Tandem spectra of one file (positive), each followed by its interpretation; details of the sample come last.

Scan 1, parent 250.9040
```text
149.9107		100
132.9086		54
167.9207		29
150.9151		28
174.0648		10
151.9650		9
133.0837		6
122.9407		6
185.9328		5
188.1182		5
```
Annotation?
Reads as inorganic or metal-containing ion. (p = 0.80). RT = 0.4 min

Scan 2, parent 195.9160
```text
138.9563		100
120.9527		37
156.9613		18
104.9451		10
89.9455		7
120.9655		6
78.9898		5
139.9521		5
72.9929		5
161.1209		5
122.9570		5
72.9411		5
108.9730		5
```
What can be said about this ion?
Reads as inorganic or metal-containing ion. (p = 0.80). RT = 0.5 min

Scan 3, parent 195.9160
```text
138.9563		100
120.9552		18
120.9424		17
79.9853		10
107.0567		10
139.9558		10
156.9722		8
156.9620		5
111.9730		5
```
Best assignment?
Reads as inorganic or metal-containing ion. (p = 0.80). RT = 0.5 min

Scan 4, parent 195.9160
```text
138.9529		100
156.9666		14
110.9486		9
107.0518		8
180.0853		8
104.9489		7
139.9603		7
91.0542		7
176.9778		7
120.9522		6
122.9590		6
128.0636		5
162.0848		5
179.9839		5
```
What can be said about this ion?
Reads as inorganic or metal-containing ion. (p = 0.65). RT = 0.6 min

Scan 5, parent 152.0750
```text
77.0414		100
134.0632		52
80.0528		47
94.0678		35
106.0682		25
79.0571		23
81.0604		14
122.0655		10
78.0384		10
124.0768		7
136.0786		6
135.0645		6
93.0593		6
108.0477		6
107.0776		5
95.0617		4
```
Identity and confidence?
Losses from the precursor: H2O to 134.0632, CH2O2 to 106.0682, C2H5NO2 to 77.0414. No formula scored well. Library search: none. RT = 0.7 min

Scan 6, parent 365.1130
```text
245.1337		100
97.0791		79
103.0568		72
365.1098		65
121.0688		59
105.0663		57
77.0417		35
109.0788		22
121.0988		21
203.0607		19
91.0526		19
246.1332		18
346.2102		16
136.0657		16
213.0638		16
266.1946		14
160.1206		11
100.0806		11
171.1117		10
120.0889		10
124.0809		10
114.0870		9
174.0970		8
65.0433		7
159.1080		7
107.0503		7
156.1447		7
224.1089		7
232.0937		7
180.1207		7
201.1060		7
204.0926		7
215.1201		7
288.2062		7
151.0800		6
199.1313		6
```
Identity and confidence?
By mass alone: 107.0503 C7H7O+, 105.0663 C3H9N2O2+. No formula scored well. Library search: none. RT = 0.7 min

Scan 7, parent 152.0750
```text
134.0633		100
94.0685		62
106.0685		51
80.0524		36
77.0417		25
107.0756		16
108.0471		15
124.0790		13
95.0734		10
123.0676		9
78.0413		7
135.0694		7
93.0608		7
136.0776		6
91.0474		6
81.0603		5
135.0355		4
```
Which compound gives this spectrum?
Losses from the precursor: H2O to 134.0633, CO to 124.0790, CH2O2 to 106.0685, C2H5NO2 to 77.0417. No formula scored well. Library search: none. RT = 0.7 min

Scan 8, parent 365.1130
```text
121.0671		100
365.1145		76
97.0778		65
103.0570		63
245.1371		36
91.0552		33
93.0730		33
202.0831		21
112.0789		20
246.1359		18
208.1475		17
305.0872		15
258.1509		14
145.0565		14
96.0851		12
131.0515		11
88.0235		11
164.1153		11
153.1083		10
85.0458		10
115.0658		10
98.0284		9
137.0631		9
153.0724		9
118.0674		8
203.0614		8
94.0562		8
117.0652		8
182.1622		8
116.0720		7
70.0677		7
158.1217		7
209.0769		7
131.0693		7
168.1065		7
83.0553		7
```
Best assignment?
By mass alone: 116.0720 C5H10NO2+, 91.0552 C7H7+. Often a marker: 91.0552 (benzyl or tropylium); isomers are possible. No formula scored well. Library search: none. RT = 0.7 min

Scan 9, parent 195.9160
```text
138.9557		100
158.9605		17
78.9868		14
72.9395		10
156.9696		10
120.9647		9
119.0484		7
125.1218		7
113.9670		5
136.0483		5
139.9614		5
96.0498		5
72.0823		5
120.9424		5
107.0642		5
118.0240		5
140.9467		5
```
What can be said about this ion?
Reads as inorganic or metal-containing ion. (p = 0.65). RT = 0.4 min

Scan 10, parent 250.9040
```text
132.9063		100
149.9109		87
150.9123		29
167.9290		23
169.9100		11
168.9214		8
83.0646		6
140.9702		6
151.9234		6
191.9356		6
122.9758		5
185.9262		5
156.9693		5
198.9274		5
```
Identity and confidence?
Reads as inorganic or metal-containing ion. (p = 0.80). RT = 0.4 min

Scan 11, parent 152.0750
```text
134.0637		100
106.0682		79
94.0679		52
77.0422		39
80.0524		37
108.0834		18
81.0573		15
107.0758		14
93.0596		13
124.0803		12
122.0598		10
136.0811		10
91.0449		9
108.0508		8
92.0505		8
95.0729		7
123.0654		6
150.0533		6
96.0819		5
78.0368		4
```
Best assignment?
Losses from the precursor: H2O to 134.0637, CO to 124.0803, CH2O2 to 106.0682, C2H5NO2 to 77.0422. No formula scored well. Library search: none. RT = 0.6 min

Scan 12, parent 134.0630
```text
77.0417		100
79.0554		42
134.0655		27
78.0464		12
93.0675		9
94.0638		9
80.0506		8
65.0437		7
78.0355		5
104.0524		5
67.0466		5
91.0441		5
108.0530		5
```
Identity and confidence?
By mass alone: 80.0506 C5H6N+, 79.0554 C6H7+. No formula scored well. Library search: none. RT = 0.6 min

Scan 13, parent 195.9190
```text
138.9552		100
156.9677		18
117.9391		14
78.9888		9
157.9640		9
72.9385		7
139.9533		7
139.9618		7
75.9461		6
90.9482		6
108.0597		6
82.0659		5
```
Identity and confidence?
Reads as inorganic or metal-containing ion. (p = 0.80). RT = 0.4 min

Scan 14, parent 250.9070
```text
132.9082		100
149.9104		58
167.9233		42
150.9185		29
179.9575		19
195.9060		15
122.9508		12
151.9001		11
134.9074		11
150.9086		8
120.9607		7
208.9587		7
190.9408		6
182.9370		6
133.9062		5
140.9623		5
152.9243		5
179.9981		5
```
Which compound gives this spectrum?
Reads as inorganic or metal-containing ion. (p = 0.80). RT = 0.4 min

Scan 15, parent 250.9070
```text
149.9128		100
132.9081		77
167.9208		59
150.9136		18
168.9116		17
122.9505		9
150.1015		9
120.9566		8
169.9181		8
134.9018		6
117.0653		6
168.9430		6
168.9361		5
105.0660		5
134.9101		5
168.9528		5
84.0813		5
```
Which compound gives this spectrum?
Reads as inorganic or metal-containing ion. (p = 0.80). RT = 0.5 min

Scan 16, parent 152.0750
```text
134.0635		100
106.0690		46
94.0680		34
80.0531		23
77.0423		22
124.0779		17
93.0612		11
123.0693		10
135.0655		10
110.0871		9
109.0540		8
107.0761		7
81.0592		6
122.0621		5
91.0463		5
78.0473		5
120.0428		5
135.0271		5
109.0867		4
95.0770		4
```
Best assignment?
Losses from the precursor: H2O to 134.0635, CH2O2 to 106.0690, C2H5NO2 to 77.0423. No formula scored well. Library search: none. RT = 0.7 min

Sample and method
Organism: Bacillus velezensis
MS platform: Xevo G2 Q-Tof
Preparation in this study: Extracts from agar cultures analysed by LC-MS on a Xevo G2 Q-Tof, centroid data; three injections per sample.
Treatment: monoculture (no co-culture partner)
Medium: PDA
Project: Cocultivos B. velezensis contra patogenos B. glumae, G. graminis y R. solani
Tags: coculture
MassIVE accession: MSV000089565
